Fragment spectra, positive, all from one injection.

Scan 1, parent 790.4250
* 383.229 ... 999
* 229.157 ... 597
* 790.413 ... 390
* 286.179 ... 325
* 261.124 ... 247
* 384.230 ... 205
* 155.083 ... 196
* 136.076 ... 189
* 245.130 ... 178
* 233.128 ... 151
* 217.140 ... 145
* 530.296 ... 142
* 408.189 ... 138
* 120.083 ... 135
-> [M+H]+ of C41H55N7O9; probably CCC(C)C(NC(=O)C1CCCN1C(=O)CNC(=O)C1CCCN1C(=O)C(Cc1ccccc1)NC(=O)C1CCCN1C(=O)C(N)Cc1ccc(O)cc1)C(=O)O or a near isomer. Observed at 181 s.
Ranked candidates for C41H55N7O9 [M+H]+: CCC(C)C(NC(=O)C1CCCN1C(=O)CNC(=O)C1CCCN1C(=O)C(Cc1ccccc1)NC(=O)C1CCCN1C(=O)C(N)Cc1ccc(O)cc1)C(=O)O: 71%; not listed: 29%
Fragment ions: 790.413 precursor; 233.128 C13H17N2O2+; 217.140 C7H17N6O2+; 155.083 C7H11N2O2+; 136.076 C8H10NO+

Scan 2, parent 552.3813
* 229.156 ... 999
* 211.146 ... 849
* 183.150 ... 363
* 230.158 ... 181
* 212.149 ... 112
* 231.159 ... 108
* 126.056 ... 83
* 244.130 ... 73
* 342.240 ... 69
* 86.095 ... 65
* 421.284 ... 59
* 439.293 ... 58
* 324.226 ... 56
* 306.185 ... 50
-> Likely formula C28H49N5O6 ([M+H]+, ion C28H50N5O6+). Observed at 181 s.
Ranked candidates for C28H49N5O6 [M+H]+: CC(C)CC(N)C(=O)N1CCCC1C(=O)NC(CC(C)C)C(=O)N1CCCC1C(=O)NC(CC(C)C)C(=O)O: 15%; CCC(C)C(N)C(=O)N1CCCC1C(=O)NC(C(=O)N1CCCC1C(=O)NC(C(=O)O)C(C)CC)C(C)CC (in silico): 3%; not listed: 82%
Fragment ions: 306.185 C16H24N3O3+; 183.150 C10H19N2O+; 126.056 C6H8NO2+; 86.095 C5H12N+

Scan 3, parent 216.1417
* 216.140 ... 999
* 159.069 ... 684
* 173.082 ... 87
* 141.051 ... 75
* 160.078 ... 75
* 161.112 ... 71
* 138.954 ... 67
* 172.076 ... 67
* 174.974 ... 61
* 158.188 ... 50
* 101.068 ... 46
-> Tentatively Pseudane V, CCCCCc1cc(=O)c2ccccc2[nH]1 (C14H17NO, [M+H]+). Likely class: Quinolines and derivatives. Observed at 197 s.
Ranked candidates for C14H17NO [M+H]+: Pseudane V, CCCCCc1cc(=O)c2ccccc2[nH]1: 51%; 2-isopentylquinoline-4-one, CC(C)CCc1cc(=O)c2ccccc2[nH]1: 10%; not listed: 39%
Fragment ions: 216.140 precursor; 172.076 C11H10NO+

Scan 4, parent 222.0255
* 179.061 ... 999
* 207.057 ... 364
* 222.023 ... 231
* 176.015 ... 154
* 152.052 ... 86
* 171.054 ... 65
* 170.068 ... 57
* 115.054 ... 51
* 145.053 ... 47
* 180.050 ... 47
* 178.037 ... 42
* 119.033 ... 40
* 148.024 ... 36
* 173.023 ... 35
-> Probably not a sample metabolite as such: calcium adduct ion, CaC9H12NOS+. This scan alone may not settle the call. Observed at 202 s.

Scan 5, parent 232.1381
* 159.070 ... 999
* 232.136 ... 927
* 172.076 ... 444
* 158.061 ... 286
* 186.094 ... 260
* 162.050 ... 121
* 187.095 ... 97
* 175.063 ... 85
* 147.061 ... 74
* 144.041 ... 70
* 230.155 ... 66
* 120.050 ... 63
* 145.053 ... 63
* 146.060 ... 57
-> Probably not a sample metabolite as such: calcium adduct ion, CaC13H22N+. This scan alone may not settle the call. Observed at 206 s.

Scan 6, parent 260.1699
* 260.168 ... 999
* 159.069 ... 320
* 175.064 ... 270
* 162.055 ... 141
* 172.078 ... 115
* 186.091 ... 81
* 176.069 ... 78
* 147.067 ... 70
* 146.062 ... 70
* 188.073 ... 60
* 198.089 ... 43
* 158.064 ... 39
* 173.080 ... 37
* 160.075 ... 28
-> Probably not a sample metabolite as such: calcium adduct ion, CaC15H26N+. Observed at 214 s.

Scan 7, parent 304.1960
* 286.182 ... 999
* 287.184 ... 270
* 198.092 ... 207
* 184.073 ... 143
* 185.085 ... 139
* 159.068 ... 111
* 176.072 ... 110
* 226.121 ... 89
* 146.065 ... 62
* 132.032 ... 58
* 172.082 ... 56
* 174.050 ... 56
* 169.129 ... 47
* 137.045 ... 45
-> Ion formula probably C18H26NO3+. Observed at 239 s.
Fragment ions: 286.182 C18H24NO2+; 226.121 C15H16NO+; 176.072 C10H10NO2+

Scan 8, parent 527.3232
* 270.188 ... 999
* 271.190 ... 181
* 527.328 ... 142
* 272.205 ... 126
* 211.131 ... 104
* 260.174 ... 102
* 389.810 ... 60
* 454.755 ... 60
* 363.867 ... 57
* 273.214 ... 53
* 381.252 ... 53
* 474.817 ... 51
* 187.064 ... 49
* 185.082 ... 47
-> Ion formula probably C26H48NaO9+. This scan alone may not settle the call. Much of the strong signal is not assigned to this ion. Observed at 252 s.

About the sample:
Organism: Pseudomonas aeruginosa
Mass spectrometer: microTOF LC
Sample: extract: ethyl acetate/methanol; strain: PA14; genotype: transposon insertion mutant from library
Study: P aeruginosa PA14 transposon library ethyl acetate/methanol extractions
